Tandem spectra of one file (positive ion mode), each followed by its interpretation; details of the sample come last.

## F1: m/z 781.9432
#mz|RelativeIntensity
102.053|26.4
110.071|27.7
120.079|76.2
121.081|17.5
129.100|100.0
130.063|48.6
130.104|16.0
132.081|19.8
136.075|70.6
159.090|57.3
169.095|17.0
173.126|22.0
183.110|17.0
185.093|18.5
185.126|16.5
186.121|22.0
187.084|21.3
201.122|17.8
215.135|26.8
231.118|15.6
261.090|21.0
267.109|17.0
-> Small ions: 132.081 C9H10N+, 102.053 C4H8NO2+. No formula scored well. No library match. Observed at 100 s.

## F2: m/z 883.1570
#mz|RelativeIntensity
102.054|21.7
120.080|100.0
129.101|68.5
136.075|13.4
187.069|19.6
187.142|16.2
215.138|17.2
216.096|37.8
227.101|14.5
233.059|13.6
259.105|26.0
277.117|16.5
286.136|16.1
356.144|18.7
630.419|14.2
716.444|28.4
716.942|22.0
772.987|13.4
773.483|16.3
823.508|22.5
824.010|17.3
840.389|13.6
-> Small ions: 102.054 C4H8NO2+. No formula scored well. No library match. Observed at 101 s.

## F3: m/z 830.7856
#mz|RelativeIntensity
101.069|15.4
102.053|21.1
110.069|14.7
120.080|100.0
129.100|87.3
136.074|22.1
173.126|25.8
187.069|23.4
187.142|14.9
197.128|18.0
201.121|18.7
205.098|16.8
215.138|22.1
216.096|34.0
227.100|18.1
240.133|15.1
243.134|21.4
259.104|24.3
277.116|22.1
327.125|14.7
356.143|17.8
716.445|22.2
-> Small ions: 102.053 C4H8NO2+, 101.069 C4H9N2O+. No formula scored well. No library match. Observed at 103 s.

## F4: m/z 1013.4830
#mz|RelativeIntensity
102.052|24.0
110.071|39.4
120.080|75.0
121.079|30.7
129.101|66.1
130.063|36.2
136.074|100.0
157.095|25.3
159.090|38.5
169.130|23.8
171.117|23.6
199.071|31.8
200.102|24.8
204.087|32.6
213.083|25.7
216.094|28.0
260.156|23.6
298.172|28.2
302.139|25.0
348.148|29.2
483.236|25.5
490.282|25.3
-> Small ions: 171.117 C13H15+. No formula scored well. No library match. Observed at 107 s.

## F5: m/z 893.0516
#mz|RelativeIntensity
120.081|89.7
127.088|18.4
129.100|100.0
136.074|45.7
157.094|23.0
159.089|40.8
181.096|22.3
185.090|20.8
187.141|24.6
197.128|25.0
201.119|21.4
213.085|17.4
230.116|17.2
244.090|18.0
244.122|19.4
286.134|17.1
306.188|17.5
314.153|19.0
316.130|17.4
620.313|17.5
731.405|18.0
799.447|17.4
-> Small ions: 120.081 C8H10N+. No formula scored well. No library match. Observed at 107 s.

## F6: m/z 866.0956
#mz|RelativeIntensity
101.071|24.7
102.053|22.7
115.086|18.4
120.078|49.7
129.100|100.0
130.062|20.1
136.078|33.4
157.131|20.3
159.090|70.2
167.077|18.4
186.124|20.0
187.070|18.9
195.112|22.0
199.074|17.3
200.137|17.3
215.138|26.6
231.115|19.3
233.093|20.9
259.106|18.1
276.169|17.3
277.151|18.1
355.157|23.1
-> Small ions: 115.086 C5H11N2O+, 101.071 C4H9N2O+. No formula scored well. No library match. Observed at 339 s.

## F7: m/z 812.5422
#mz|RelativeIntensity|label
93.043|8.4|
120.077|9.4|
129.098|8.3|
130.068|9.1|
146.114|10.3|
153.037|8.6|
157.094|9.4|
184.072|100.0|C5H15NO4P+
207.996|36.7|
209.001|8.6|
339.282|8.7|
341.301|35.5|
342.298|8.8|C20H40NO3+
449.410|9.1|
517.024|8.7|
586.026|8.4|
593.654|11.6|
627.534|21.4|C41H71O4+ (loss of C3H8NO6P)
629.547|12.5|C41H73O4+ (loss of C3H6NO6P)
693.363|9.6|
719.488|8.4|C38H72O10P+ (loss of C6H7N)
812.542|8.8|C44H79NO10P+ precursor
-> Likely formula C44H78NO10P ([M+H]+, ion C44H79NO10P+). Likely class: Glycerophospholipids. Observed at 440 s.

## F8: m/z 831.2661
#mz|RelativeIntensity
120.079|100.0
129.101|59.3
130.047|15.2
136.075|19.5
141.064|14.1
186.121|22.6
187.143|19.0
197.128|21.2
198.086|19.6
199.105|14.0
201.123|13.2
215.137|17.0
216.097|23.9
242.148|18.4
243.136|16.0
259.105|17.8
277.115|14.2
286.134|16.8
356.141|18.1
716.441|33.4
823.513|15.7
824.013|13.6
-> No formula scored well. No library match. Observed at 582 s.

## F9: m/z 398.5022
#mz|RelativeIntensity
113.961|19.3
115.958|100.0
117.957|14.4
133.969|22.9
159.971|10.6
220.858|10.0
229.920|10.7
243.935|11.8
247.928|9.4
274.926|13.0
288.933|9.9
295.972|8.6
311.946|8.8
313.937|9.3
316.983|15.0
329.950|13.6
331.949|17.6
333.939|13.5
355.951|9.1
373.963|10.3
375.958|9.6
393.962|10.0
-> Reads as inorganic or metal-containing ion. Observed at 761 s.

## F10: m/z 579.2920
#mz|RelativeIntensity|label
133.971|13.0|
135.080|10.6|C9H11O+
214.083|10.0|
231.031|8.9|
233.218|10.0|
237.907|12.5|
262.826|9.9|
301.138|100.0|C16H22NaO4+
302.144|33.0|
303.139|10.2|
303.205|9.4|
304.906|11.3|
327.217|10.3|C18H31O5+
343.215|15.2|
346.249|9.5|
373.163|9.5|
375.193|9.1|
397.933|8.9|
443.936|9.4|
446.843|9.9|
470.227|10.3|
564.572|9.5|
-> Best ion formula, uncertain: C32H44NaO8+. Observed at 870 s.

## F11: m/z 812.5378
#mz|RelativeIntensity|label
113.130|10.9|
120.967|11.1|
129.118|9.9|
133.103|12.3|
158.966|16.1|
177.166|11.3|
184.072|100.0|C5H15NO4P+
185.077|10.4|
186.122|10.8|
207.995|75.4|
341.317|15.8|C25H41+
376.282|9.9|C23H38NO3+
409.838|10.3|
432.233|10.6|
476.890|12.6|
510.789|11.1|
521.624|10.8|
605.565|13.9|C43H73O+
627.525|13.1|
629.547|49.2|C41H73O4+ (loss of C3H6NO6P)
630.573|12.6|
631.557|20.1|
-> Likely formula C44H78NO10P ([M+H]+, ion C44H79NO10P+). A better scan would help confirm this. Observed at 921 s.

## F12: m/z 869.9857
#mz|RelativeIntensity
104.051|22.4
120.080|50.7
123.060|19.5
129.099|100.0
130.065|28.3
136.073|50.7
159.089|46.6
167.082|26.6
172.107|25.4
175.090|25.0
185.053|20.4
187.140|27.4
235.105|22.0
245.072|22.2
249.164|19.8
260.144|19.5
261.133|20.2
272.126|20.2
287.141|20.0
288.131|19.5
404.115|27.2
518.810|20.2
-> Small ions: 130.065 C9H8N+. No formula scored well. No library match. Observed at 1058 s.

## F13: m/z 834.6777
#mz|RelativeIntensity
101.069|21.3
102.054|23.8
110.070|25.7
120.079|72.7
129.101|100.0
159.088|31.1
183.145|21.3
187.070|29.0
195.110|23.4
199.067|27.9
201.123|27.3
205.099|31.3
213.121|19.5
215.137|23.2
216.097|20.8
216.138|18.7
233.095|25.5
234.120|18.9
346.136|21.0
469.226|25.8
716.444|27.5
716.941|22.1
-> Small ions: 102.054 C4H8NO2+, 101.069 C4H9N2O+. No formula scored well. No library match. Observed at 1061 s.

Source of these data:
Acquired on: maXis
Method: aqueous extract, maXis
Run type: blank
Data set: Human dataset
MassIVE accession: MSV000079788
